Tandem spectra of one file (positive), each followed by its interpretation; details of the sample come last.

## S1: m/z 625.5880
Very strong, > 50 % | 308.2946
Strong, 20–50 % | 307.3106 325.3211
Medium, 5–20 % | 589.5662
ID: The ion is C38H77N2O4+. Eluted at 7.3 min.

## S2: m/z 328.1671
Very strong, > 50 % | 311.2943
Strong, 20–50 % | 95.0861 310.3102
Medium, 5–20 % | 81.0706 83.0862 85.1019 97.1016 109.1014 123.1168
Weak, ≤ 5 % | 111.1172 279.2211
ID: Fragments with one fitting formula: 123.1168 C9H15+, 109.1014 C8H13+, 97.1016 C7H13+, 95.0861 C7H11+, 85.1019 C6H13+, 83.0862 C6H11+, 81.0706 C6H9+. No confident formula. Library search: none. Eluted at 7.0 min.

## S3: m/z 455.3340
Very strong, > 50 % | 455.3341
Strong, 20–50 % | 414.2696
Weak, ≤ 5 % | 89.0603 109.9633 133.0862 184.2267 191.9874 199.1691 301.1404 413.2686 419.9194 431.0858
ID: Fragments with one fitting formula: 133.0862 C6H13O3+, 89.0603 C4H9O2+. Possible markers: 89.0603 (polyethylene glycol unit). No confident formula. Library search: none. Eluted at 7.2 min.

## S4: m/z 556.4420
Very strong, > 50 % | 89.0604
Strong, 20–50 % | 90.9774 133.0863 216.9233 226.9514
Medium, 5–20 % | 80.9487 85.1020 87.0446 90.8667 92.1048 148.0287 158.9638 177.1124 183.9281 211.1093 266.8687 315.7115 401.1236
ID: [M+NH4]+ of C28H58O9; probably Octaethylene glycol monododecyl ether, CCCCCCCCCCCCOCCOCCOCCOCCOCCOCCOCCOCCO or a near isomer. Class: Organooxygen compounds. Estimated probability 0.74. Eluted at 5.9 min.
Peaks: 177.1124 C8H17O4+ | 133.0863 C6H13O3+ | 89.0604 C4H9O2+ | 87.0446 C4H7O2+ | 85.1020 C6H13+
Chance of each structure for C28H58O9 [M+NH4]+: Octaethylene glycol monododecyl ether, CCCCCCCCCCCCOCCOCCOCCOCCOCCOCCOCCOCCO, p=74% | not listed, p=26%

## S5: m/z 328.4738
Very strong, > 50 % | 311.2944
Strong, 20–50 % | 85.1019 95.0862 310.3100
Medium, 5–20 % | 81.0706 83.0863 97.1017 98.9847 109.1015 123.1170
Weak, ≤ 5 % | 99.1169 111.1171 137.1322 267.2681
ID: Fragments with one fitting formula: 123.1170 C9H15+, 109.1015 C8H13+, 97.1017 C7H13+, 95.0862 C7H11+, 85.1019 C6H13+, 83.0863 C6H11+, 81.0706 C6H9+. No confident formula. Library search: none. Eluted at 6.9 min.

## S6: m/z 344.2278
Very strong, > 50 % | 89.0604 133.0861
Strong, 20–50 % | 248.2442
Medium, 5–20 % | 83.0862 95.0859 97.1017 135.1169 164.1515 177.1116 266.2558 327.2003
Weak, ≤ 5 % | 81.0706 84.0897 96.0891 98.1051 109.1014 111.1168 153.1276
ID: Likely heptaethylene glycol, OCCOCCOCCOCCOCCOCCOCCO (C14H30O8, [M+NH4]+). Estimated probability 0.89. Eluted at 6.7 min.
Peaks: 135.1169 C10H15+ | 133.0861 C6H13O3+ (piece *CCOCCOCCO) | 111.1168 C8H15+ | 109.1014 C8H13+ | 97.1017 C7H13+ | 95.0859 C7H11+ | 89.0604 C4H9O2+ (piece *CCOCCO) | 83.0862 C6H11+ | 81.0706 C6H9+
Chance of each structure for C14H30O8 [M+NH4]+: heptaethylene glycol, OCCOCCOCCOCCOCCOCCOCCO, p=89% | not listed, p=11%

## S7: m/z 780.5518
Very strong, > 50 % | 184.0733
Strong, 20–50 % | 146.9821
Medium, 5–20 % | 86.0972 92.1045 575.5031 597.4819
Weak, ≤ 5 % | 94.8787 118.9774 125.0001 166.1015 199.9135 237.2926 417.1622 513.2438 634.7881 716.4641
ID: Likely the lipid PC 36:5 (C44H78NO8P, [M+H]+). Estimated probability 0.80. Eluted at 7.0 min.
Peaks: 184.0733 C5H15NO4P+ | 86.0972 C5H12N+

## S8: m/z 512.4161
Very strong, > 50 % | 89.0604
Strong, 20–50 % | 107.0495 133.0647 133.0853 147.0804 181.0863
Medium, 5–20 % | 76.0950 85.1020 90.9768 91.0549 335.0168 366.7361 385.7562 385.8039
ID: Tentative composition C26H58NO8+. The call may need more than this one scan. Estimated probability 0.72. Eluted at 5.9 min.
Peaks: 181.0863 C10H13O3+ | 147.0804 C10H11O+ | 133.0647 C9H9O+ | 107.0495 C7H7O+ | 91.0549 C7H7+ | 89.0604 C4H9O2+ | 85.1020 C6H13+
Chance of each structure for C26H54O8 [M+NH4]+: Dodecylheptaglycol, CCCCCCCCCCCCOCCOCCOCCOCCOCCOCCOCCO, p=45% | not listed, p=55%

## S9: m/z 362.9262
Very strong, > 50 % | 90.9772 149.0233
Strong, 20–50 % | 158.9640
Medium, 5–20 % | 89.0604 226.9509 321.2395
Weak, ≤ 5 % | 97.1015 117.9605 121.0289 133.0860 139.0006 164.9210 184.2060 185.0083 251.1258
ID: Likely salt cluster ion: C5H5O10Na6+. Estimated probability 0.94. Eluted at 5.9 min.

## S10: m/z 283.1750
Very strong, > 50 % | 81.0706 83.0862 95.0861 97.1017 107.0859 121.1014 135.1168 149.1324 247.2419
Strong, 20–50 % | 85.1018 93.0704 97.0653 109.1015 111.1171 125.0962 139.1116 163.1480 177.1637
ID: Likely Hexaethylene glycol, OCCOCCOCCOCCOCCOCCO (C12H26O7, [M+H]+). Estimated probability 0.84. Eluted at 6.1 min.
Peaks: 149.1324 C11H17+ | 139.1116 C9H15O+ | 135.1168 C10H15+ | 125.0962 C8H13O+ | 121.1014 C9H13+ | 111.1171 C8H15+ | 109.1015 C8H13+ | 107.0859 C8H11+ | 97.1017 C7H13+ | 97.0653 C6H9O+ | 95.0861 C7H11+ | 93.0704 C7H9+ | 85.1018 C6H13+ | 83.0862 C6H11+ | 81.0706 C6H9+
Chance of each structure for C12H26O7 [M+H]+: Hexaethylene glycol, OCCOCCOCCOCCOCCOCCO, p=84% | not listed, p=16%

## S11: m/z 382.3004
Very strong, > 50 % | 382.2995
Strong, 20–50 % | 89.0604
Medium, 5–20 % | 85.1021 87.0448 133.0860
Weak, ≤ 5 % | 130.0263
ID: Fragments with one fitting formula: 133.0860 C6H13O3+, 89.0604 C4H9O2+, 87.0448 C4H7O2+, 85.1021 C6H13+. Possible markers: 133.0860 (polyethylene glycol unit), 89.0604 (polyethylene glycol unit). No confident formula. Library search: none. Eluted at 7.0 min.

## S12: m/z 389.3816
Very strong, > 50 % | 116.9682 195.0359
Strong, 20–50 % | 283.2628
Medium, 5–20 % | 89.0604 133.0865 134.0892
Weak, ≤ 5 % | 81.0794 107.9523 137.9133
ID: Fragments with one fitting formula: 133.0865 C6H13O3+, 89.0604 C4H9O2+. No confident formula. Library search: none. Eluted at 6.1 min.

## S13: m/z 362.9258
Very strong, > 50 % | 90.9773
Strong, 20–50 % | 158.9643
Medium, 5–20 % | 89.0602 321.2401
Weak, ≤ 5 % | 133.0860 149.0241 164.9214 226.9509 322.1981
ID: Likely salt cluster ion: C5H5O10Na6+. Estimated probability 0.94. Eluted at 6.9 min.

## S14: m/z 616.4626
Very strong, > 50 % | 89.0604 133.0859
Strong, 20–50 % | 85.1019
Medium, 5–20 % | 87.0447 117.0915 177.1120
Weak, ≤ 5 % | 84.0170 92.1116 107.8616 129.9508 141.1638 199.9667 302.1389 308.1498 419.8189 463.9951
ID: Tentatively CCCCCCCCCCOCCOCCOCCOCCOCCOCCOCCOCCOCCOCCO or a related isomer (C30H62O11, [M+NH4]+). Class: Organooxygen compounds. Estimated probability 0.52. Eluted at 7.0 min.
Peaks: 177.1120 C8H17O4+ | 133.0859 C6H13O3+ | 117.0915 C6H13O2+ | 89.0604 C4H9O2+ | 87.0447 C4H7O2+ | 85.1019 C6H13+
Chance of each structure for C30H62O11 [M+NH4]+: CCCCCCCCCCOCCOCCOCCOCCOCCOCCOCCOCCOCCOCCO, p=36% | not listed, p=64%

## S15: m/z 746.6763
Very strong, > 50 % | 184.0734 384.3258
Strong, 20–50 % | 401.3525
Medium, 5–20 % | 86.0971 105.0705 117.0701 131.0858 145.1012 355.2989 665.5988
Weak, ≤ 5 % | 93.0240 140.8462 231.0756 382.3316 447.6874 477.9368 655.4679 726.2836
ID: Fragments with one fitting formula: 131.0858 C10H11+, 117.0701 C9H9+, 105.0705 C8H9+, 86.0971 C5H12N+. No confident formula. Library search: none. Eluted at 6.6 min.

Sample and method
Sample origin: Homo sapiens
Acquired on: Exactive (Thermo Scientific)
Preparation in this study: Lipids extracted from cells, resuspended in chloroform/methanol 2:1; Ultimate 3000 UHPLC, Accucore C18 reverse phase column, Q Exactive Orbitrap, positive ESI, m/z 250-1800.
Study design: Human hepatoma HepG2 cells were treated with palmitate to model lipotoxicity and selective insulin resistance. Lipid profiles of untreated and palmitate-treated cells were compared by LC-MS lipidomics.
Treatment: palmitate
Strain: HepG2
Material: hepatoma cells
Extract: chloroform/methanol
Title: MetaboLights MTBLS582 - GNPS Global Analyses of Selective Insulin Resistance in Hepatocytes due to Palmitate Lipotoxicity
Keywords: Homo sapiens
MassIVE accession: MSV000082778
